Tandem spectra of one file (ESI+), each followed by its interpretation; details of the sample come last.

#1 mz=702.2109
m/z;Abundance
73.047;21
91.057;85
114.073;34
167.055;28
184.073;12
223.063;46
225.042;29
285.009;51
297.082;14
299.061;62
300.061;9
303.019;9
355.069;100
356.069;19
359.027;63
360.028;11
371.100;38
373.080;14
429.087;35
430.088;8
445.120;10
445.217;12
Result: Likely siloxane background ion. It comes off at 9.6 min.

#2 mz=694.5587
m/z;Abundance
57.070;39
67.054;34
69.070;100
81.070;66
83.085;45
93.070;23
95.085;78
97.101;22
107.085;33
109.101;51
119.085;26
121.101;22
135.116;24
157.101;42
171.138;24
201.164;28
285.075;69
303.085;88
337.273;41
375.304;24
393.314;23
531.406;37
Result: By mass alone: 171.138 C10H19O2+, 157.101 C12H13+, 135.116 C10H15+, 121.101 C9H13+, 119.085 C9H11+, 109.101 C8H13+, 107.085 C8H11+, 97.101 C7H13+, 95.085 C7H11+, 93.070 C7H9+, 83.085 C6H11+, 81.070 C6H9+, 69.070 C5H9+, 67.054 C5H7+, 57.070 C4H9+. It comes off at 9.6 min.

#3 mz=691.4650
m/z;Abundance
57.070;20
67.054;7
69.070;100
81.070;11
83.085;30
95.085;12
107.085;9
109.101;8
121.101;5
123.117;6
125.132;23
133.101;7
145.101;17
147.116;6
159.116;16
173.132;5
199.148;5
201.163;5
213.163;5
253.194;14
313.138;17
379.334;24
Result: By mass alone: 173.132 C13H17+, 159.116 C12H15+, 147.116 C11H15+, 145.101 C11H13+, 133.101 C10H13+, 125.132 C9H17+, 123.117 C9H15+, 121.101 C9H13+, 109.101 C8H13+, 107.085 C8H11+, 95.085 C7H11+, 83.085 C6H11+, 81.070 C6H9+, 69.070 C5H9+, 67.054 C5H7+, 57.070 C4H9+. It comes off at 9.6 min.

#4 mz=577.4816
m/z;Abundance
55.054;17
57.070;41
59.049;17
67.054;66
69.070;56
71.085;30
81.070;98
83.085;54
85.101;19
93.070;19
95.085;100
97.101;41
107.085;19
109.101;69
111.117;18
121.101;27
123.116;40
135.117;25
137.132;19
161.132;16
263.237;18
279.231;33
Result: Ion formula probably C36H65O5+. Class: Glycerolipids. A better scan would help confirm this. It comes off at 9.6 min.
Peak formulas, by exact mass: 279.231: C18H31O2+; 263.237: C18H31O+; 161.132: C12H17+; 137.132: C10H17+; 135.117: C10H15+; 123.116: C9H15+; 121.101: C9H13+; 111.117: C8H15+; 109.101: C8H13+; 107.085: C8H11+; 97.101: C7H13+; 95.085: C7H11+; 93.070: C7H9+; 85.101: C6H13+; 83.085: C6H11+; 81.070: C6H9+; 71.085: C5H11+; 69.070: C5H9+; 67.054: C5H7+; 59.049: C3H7O+; 57.070: C4H9+; 55.054: C4H7+

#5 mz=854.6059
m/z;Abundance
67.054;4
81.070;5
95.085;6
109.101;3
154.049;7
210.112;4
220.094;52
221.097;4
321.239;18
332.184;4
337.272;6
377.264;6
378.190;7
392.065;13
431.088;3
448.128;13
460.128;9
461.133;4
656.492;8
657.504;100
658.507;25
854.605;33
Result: By mass alone: 154.049 C7H8NO3+, 95.085 C7H11+. It comes off at 9.6 min.

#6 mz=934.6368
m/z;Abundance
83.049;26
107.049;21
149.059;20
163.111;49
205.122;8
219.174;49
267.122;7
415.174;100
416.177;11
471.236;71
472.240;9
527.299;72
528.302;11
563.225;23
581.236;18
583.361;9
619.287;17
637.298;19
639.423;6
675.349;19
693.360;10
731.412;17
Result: Likely CC(C)(C)c1cc(CCC(=O)OCC(CO)(COC(=O)CCc2cc(C(C)(C)C)c(O)c(C(C)(C)C)c2)COC(=O)CCc2cc(C(C)(C)C)c(O)c(C(C)(C)C)c2)cc(C(C)(C)C)c1O (C56H84O10, [M+NH4]+). It comes off at 9.6 min.
Chance of each structure for C56H84O10 [M+NH4]+: CC(C)(C)c1cc(CCC(=O)OCC(CO)(COC(=O)CCc2cc(C(C)(C)C)c(O)c(C(C)(C)C)c2)COC(=O)CCc2cc(C(C)(C)C)c(O)c(C(C)(C)C)c2)cc(C(C)(C)C)c1O (0.75); something else (0.25)
Peak formulas, by exact mass: 693.360: C40H53O10+; 639.423: C39H59O7+; 637.298: C36H45O10+; 583.361: C35H51O7+; 581.236: C32H37O10+; 527.299: C31H43O7+; 471.236: C27H35O7+; 415.174: C23H27O7+; 267.122: C14H19O5+; 219.174: C15H23O+ (piece *Cc1cc(C(C)(C)C)c(O)c(C(C)(C)C)c1); 205.122: C13H17O2+; 163.111: C11H15O+; 149.059: C9H9O2+; 107.049: C7H7O+ hydroxybenzyl; 83.049: C5H7O+

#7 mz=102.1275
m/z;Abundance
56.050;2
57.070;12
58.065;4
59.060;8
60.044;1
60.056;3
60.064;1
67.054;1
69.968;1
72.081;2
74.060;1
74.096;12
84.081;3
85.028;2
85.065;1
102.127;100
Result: Tentatively Triethylamine, CCN(CC)CC (C6H15N, [M+H]+). Class: Organonitrogen compounds. It comes off at 9.6 min.
Chance of each structure for C6H15N [M+H]+: Triethylamine, CCN(CC)CC (0.61); N,N-dimethylbutylamine, CCCCN(C)C (0.04); hexylamine, CCCCCCN (0.03); something else (0.32)
Peak formulas, by exact mass: 102.127: C6H16N+ (precursor); 74.096: C4H12N+ loss of C2H4; 72.081: C4H10N+ loss of C2H6; 58.065: C3H8N+ loss of C3H8; 57.070: C4H9+ loss of C2H7N

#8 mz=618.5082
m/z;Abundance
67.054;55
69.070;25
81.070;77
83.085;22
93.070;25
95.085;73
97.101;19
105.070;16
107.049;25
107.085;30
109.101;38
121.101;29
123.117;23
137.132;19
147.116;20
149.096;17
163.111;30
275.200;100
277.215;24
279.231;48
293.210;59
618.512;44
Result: Ion formula probably C38H68NO5+. This ion alone may not settle the call. It comes off at 9.6 min.
Peak formulas, by exact mass: 618.512: C38H68NO5+ (precursor); 293.210: C18H29O3+; 279.231: C18H31O2+; 277.215: C18H29O2+; 275.200: C18H27O2+; 163.111: C11H15O+; 149.096: C10H13O+; 147.116: C11H15+; 137.132: C10H17+; 123.117: C9H15+; 121.101: C9H13+; 109.101: C8H13+; 107.085: C8H11+; 107.049: C7H7O+; 105.070: C8H9+; 97.101: C7H13+; 95.085: C7H11+; 93.070: C7H9+; 83.085: C6H11+; 81.070: C6H9+; 69.070: C5H9+; 67.054: C5H7+

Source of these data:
Species: Alternaria
Acquired on: Q Exactive
Preparation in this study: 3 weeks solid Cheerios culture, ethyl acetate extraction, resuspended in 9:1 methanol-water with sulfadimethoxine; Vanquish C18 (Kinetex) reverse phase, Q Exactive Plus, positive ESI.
Material: fungal culture extract
Extract: ethyl acetate
Method: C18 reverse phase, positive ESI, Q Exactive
Time: 3 weeks
Title: Chemical and Genetic Fungal Diversity
